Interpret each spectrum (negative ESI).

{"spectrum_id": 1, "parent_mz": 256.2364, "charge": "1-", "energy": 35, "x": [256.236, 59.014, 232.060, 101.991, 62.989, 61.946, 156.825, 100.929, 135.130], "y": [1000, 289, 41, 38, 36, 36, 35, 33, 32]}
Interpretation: Ion C16H31O2-, likely [M-H]- of C16H32O2; structure open. What was isolated is the M+1 isotope of that ion. RT = 19.5 min

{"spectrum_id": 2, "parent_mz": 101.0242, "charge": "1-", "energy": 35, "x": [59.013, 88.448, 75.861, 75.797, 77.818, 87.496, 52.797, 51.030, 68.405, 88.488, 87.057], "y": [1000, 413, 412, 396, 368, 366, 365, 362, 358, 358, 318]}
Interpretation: Ion formula C4H5O3-; adduct and structure open. A better scan would help confirm this. Much of the strong signal is not assigned to this ion. RT = 19.5 min

{"spectrum_id": 3, "parent_mz": 155.0016, "energy": 35, "x": [59.014], "y": [1000], "annotation": ["C2H3O2- loss of CH4O3S"]}
Interpretation: Best ion formula, uncertain: C3H7O5S-. This spectrum alone may not be enough to confirm it. RT = 19.5 min.
Structure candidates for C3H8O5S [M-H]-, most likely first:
- LLQ, O=S(=O)(O)CC(O)CO: 0.45
- 2,2-dihydroxypropane-1-sulfonic acid, CC(O)(O)CS(=O)(=O)O: 0.03
- something else: 0.52

{"spectrum_id": 4, "parent_mz": 281.2488, "energy": 35, "x": [281.248, 59.013, 80.967, 241.130], "y": [1000, 54, 26, 24], "annotation": ["precursor", "C2H3O2-", "", ""]}
Interpretation: Best ion formula, uncertain: C18H33O2-. RT = 19.5 min

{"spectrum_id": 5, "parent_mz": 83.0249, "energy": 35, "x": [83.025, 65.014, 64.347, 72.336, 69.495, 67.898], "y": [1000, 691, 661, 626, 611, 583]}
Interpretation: Best ion formula, uncertain: C3H3N2O-. A better scan would help confirm this. Much of the strong signal is not assigned to this ion. RT = 19.5 min

{"spectrum_id": 6, "parent_mz": 241.2174, "energy": 35, "x": [241.217, 59.013, 106.062, 75.981, 150.027], "y": [1000, 851, 278, 272, 234], "annotation": ["precursor", "C2H3O2-", "", "", ""]}
Interpretation: Ion C15H29O2-, likely [M-H]- of C15H30O2; structure open. RT = 19.5 min

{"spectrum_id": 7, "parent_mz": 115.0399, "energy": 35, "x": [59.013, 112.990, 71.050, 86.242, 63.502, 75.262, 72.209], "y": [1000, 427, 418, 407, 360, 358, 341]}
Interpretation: Ion C5H7O3-, likely [M-H]- of C5H8O3; structure open. Much of the strong signal is not assigned to this ion. The spectrum may be mixed. RT = 19.5 min

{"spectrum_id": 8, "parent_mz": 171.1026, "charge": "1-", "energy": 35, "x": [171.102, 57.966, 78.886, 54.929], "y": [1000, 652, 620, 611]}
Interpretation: Best ion formula, uncertain: C9H15O3-. A better scan would help confirm this. RT = 19.5 min

{"spectrum_id": 9, "parent_mz": 293.1795, "charge": "1-", "energy": 35, "x": [221.154, 96.960, 236.105, 293.179, 220.147, 98.105, 75.941, 68.888, 63.058, 69.049, 51.024], "y": [1000, 973, 640, 580, 316, 152, 151, 139, 139, 129, 123], "annotation": ["C14H21O2- loss of H8O2S", "HO4S-", "", "precursor", "", "", "", "", "", "", "C4H3-"]}
Interpretation: [M-H]- of C14H30O4S; probably Myristyl sulfate, CCCCCCCCCCCCCCOS(=O)(=O)O or a near isomer. Likely class: Organic sulfuric acids and derivatives. The spectrum may be mixed. RT = 19.5 min.
Structure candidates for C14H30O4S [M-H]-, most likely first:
- Myristyl sulfate, CCCCCCCCCCCCCCOS(=O)(=O)O: 0.77
- something else: 0.23

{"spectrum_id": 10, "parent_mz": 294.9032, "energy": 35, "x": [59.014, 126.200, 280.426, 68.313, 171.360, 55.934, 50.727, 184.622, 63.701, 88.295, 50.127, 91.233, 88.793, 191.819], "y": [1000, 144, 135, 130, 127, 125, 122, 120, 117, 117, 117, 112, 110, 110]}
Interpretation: Likely salt cluster ion: C4H6O8ClK2-. A better scan would help confirm this. RT = 19.5 min

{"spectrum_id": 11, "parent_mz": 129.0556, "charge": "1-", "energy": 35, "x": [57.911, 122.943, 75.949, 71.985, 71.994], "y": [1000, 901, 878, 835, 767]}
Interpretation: Ion formula C6H9O3-; adduct and structure open. A better scan would help confirm this. Much of the strong signal is not assigned to this ion. RT = 19.5 min

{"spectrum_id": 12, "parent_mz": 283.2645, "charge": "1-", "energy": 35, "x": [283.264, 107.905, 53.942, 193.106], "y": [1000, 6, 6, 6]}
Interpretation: Best ion formula, uncertain: C18H35O2-. RT = 19.5 min

{"spectrum_id": 13, "parent_mz": 143.1076, "charge": "1-", "energy": 35, "x": [59.014, 143.107, 80.916, 53.543, 62.768, 50.784, 125.515, 55.148, 67.740, 63.413, 58.447, 66.374], "y": [1000, 358, 49, 35, 33, 33, 33, 33, 32, 32, 30, 30], "annotation": ["C2H3O2- loss of C6H12", "precursor", "", "", "", "", "", "", "", "", "", ""]}
Interpretation: Ion C8H15O2-, likely [M-H]- of C8H16O2; structure open. RT = 19.5 min.
Structure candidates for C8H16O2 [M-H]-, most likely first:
- octanoate, CCCCCCCC(=O)O: 0.27
- Hexyl acetate, CCCCCCOC(C)=O: 0.06
- something else: 0.67

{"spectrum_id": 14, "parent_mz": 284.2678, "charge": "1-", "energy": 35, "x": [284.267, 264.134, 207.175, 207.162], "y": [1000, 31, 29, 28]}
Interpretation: Best ion formula, uncertain: C18H35O2-. What was isolated is the M+1 isotope of that ion. RT = 19.5 min

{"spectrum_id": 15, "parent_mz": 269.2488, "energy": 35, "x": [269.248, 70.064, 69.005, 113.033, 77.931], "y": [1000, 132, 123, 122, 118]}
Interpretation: Best ion formula, uncertain: C17H33O2-. RT = 19.5 min

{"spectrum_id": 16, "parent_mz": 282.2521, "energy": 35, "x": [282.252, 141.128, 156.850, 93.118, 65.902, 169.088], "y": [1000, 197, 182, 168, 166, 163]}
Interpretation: Best ion formula, uncertain: C18H33O2-. What was isolated is the M+1 isotope of that ion. RT = 19.5 min

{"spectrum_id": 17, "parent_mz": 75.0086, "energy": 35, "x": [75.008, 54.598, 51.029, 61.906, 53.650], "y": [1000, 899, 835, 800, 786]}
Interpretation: Best ion formula, uncertain: C2H3O3-. Possibly formed in the source. Much of the strong signal is not assigned to this ion. RT = 19.5 min

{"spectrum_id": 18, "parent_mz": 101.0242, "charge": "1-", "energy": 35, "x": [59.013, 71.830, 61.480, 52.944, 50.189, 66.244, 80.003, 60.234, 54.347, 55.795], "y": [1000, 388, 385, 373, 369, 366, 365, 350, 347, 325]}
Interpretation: Ion formula C4H5O3-; adduct and structure open. A better scan would help confirm this. Much of the strong signal is not assigned to this ion. RT = 19.5 min

{"spectrum_id": 19, "parent_mz": 143.0712, "energy": 35, "x": [59.014, 100.865, 65.882, 95.082], "y": [1000, 30, 29, 28], "annotation": ["C2H3O2- loss of C5H8O", "", "", ""]}
Interpretation: Ion C7H11O3-, likely [M-H]- of C7H12O3; structure open. A better scan would help confirm this. The spectrum may be mixed. RT = 19.6 min

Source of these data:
Source: Vibrio cholerae
MS platform: Thermo Fusion Orbitrap
Study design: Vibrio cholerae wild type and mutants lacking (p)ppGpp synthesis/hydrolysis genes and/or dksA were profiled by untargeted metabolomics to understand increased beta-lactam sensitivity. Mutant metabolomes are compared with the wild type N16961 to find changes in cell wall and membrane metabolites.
Material: bacterial cells
Method: hilic neg
Strain: N16961 background
Sample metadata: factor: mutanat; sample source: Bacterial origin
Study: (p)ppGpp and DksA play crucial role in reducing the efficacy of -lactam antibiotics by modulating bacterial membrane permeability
